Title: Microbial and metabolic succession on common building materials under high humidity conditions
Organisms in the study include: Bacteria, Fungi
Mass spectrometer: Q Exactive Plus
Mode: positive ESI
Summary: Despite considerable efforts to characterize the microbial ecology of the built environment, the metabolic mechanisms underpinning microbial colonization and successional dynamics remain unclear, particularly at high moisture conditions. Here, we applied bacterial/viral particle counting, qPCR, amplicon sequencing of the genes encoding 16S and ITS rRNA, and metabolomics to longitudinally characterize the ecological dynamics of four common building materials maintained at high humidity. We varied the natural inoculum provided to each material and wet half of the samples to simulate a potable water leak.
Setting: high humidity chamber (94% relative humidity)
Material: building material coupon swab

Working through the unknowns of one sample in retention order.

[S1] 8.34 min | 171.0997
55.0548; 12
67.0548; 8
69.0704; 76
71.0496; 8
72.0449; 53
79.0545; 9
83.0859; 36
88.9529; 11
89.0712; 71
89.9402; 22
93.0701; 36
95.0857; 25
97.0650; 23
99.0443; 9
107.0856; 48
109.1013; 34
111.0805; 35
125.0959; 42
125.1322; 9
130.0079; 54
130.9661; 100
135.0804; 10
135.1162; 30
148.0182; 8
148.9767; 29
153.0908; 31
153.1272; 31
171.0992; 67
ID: Fragments with one fitting formula: 125.0959 C8H13O+, 111.0805 C7H11O+, 107.0856 C8H11+, 99.0443 C5H7O2+, 97.0650 C6H9O+.

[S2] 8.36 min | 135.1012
59.0497; 4 = C3H7O+ (C3H8O2 lost)
69.0339; 1
73.0653; 100 = C4H9O+ from *CCOCC
74.0686; 3
89.0600; 19 = C4H9O2+ (C2H6O lost)
91.0544; 2
95.0494; 3
107.0494; 4
107.0859; 2
117.0910; 3
135.1013; 1 = C6H15O3+ (precursor)
ID: Likely 2-(2-Ethoxyethoxy)ethanol, CCOCCOCCO (C6H14O3, [M+H]+).
Chance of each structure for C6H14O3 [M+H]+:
- 2-(2-Ethoxyethoxy)ethanol, CCOCCOCCO: 0.80
- not listed: 0.20

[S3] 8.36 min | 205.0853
57.0705; 9 = C4H9+
72.0441; 1
79.9282; 1
80.0135; 1
81.0702; 2
83.0493; 1
87.0443; 22 = C4H7O2+
95.0858; 1
109.1014; 3
121.0286; 2
125.0965; 1
133.1004; 1
145.0641; 3
149.0229; 100 = C8H5O3+ (C4H8 lost)
149.1314; 2
150.0266; 6
155.1068; 2
163.9401; 6
178.0497; 2
187.1120; 1
ID: Tentatively Monobutyl phthalate, CCCCOC(=O)c1ccccc1C(=O)O (C12H14O4, [M+H-H2O]+).
Chance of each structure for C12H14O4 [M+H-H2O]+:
- Monobutyl phthalate, CCCCOC(=O)c1ccccc1C(=O)O: 0.66
- not listed: 0.34

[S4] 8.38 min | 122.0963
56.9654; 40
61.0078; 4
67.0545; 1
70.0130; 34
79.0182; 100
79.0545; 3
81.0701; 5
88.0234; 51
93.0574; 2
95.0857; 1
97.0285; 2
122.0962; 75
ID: The ion is C8H12N+. This scan alone may not settle the call. Some main peaks are unassigned, so the spectrum may be mixed.

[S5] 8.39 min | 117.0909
58.0657; 38
59.0497; 100 = C3H7O+ (C3H6O lost)
69.0340; 12 = C4H5O+ (C2H8O lost)
71.0688; 7
72.0448; 30
72.0810; 9
73.0651; 16 = C4H9O+ (C2H4O lost)
75.0265; 18
88.0758; 7
89.0598; 58 = C4H9O2+ (C2H4 lost)
89.0791; 41
93.0367; 9
100.1121; 30
100.8912; 7
117.0907; 38 = C6H13O2+ (precursor)
ID: Tentative composition C6H13O2+.

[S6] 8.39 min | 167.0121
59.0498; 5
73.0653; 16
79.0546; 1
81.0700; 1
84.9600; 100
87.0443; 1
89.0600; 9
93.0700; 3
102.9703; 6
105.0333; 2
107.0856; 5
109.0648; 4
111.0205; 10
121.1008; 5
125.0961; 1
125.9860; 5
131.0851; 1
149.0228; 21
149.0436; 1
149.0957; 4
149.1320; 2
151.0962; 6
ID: Fragments with one fitting formula: 59.0498 C3H7O+.

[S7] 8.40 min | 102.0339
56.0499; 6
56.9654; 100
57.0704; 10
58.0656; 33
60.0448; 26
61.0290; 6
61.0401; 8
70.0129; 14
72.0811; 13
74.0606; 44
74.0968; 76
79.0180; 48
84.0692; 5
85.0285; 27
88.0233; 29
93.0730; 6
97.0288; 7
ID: No confident match or formula.

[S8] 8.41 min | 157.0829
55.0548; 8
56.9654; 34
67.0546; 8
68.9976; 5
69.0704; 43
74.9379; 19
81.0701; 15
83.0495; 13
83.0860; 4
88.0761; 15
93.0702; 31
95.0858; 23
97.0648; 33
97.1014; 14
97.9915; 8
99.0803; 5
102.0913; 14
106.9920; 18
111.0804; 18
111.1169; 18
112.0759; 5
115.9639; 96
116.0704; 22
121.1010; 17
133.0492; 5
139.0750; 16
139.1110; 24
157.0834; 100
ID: Tentative composition C6H14NaO3+. This ion alone may not settle the call. Some main peaks are unassigned, so the spectrum may be mixed.

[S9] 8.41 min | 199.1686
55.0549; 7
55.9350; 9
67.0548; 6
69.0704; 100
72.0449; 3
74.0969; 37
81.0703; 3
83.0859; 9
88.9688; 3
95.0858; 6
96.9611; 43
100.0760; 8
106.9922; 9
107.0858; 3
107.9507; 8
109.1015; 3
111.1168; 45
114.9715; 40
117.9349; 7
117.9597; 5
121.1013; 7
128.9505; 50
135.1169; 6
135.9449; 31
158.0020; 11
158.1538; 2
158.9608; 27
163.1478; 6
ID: Likely formula C12H22O2 ([M+H]+, ion C12H23O2+). Some main peaks are unassigned, so the spectrum may be mixed.

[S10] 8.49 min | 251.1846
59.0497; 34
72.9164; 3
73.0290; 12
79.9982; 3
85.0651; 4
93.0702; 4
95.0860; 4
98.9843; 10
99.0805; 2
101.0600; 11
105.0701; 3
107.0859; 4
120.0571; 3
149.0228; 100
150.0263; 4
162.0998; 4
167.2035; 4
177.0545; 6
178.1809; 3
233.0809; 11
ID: Fragments with one fitting formula: 59.0497 C3H7O+.

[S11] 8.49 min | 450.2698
51.9156; 4
79.9271; 4
83.0860; 6 = C6H11+
95.0858; 6 = C7H11+
97.1016; 23 = C7H13+
104.1174; 5
107.0860; 6 = C8H11+
113.9320; 4
125.0962; 26 = C8H13O+
135.0793; 4
143.1061; 5 = C8H15O2+
148.8167; 6
171.1010; 67 = C9H15O3+
189.1110; 39 = C9H17O4+
227.1270; 100 = C12H19O4+
228.1311; 6
245.1375; 90 = C12H21O5+
246.1413; 9
306.2948; 5
397.2192; 7
415.2302; 8 = C21H35O8+ (H2O + NH3 lost)
ID: Tentative composition C21H40NO9+.

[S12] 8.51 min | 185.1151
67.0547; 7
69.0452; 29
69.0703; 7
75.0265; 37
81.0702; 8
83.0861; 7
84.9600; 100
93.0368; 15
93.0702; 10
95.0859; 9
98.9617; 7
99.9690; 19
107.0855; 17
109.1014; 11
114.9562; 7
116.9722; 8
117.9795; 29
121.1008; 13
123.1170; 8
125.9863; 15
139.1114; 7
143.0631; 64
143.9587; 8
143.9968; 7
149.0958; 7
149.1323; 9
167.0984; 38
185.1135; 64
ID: Fragments with one fitting formula: 121.1008 C9H13+.

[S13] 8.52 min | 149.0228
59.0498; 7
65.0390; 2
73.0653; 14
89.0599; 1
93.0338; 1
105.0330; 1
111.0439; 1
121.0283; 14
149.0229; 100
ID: The ion is C8H5O3+.

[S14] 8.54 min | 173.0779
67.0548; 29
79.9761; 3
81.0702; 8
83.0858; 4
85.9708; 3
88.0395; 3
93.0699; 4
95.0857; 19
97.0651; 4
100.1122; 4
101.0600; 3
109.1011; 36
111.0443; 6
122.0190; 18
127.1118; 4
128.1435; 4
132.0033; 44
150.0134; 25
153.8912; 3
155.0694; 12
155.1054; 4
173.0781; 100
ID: Tentative composition C6H14NaO4+. This scan alone may not settle the call.

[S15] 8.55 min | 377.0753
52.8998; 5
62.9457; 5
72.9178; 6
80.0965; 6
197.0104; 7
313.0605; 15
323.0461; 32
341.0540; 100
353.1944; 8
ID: Candidate ion formulas, none certain: C20H13N2O6+ 0.32. Mass differences fit 2 H2O to 341.0540, CH2O2 + H2O to 313.0605.

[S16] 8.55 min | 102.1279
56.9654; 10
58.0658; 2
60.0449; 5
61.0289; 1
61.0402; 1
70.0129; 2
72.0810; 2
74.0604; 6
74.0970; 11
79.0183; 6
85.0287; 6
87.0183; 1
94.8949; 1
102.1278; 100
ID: Tentative composition C6H16N+. This scan alone may not settle the call.

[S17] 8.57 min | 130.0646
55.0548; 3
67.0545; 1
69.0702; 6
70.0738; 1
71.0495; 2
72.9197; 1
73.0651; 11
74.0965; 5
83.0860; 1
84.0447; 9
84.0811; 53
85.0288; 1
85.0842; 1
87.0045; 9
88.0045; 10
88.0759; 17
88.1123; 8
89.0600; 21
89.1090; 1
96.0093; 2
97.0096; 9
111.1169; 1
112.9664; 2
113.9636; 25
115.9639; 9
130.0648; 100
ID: Tentative composition C9H8N+. This spectrum alone may not be enough to confirm it.

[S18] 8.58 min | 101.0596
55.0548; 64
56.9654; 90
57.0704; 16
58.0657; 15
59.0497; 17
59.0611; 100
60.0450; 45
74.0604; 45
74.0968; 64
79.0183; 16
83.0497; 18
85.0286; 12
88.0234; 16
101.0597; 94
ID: The ion is C5H9O2+. Possibly formed in the source. Some main peaks are unassigned, so the spectrum may be mixed.

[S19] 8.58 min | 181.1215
55.0549; 15 = C4H7+
56.9654; 4
57.0705; 20 = C4H9+
79.0546; 4
83.0859; 8 = C6H11+ (C5H6O2 lost)
89.0600; 100
90.0634; 7
95.0855; 3
98.9613; 15
101.0962; 10 = C6H13O+ (C5H4O lost)
105.0336; 11
107.0704; 46
107.0859; 8 = C8H11+ (C3H6O2 lost)
111.0206; 4
116.9718; 22
121.1011; 11 = C9H13+ (C2H4O2 lost)
123.0440; 4 = C7H7O2+ (C4H10 lost)
123.0803; 18 = C8H11O+ (C3H6O lost)
135.0798; 4
135.1166; 3
139.9635; 3
139.9874; 18
163.0752; 8
163.1115; 4
163.1326; 19
163.1463; 3
164.1354; 3
181.1215; 29 = C11H17O2+ (precursor)
ID: Likely formula C11H16O2 ([M+H]+, ion C11H17O2+).
Chance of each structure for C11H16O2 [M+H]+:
- Dihydroactinidiolide, CC1(C)CCCC2(C)OC(=O)C=C12: 0.06
- CC1=C(C)C2(C)CC(=O)OC2(C)C1: 0.05
- not listed: 0.89
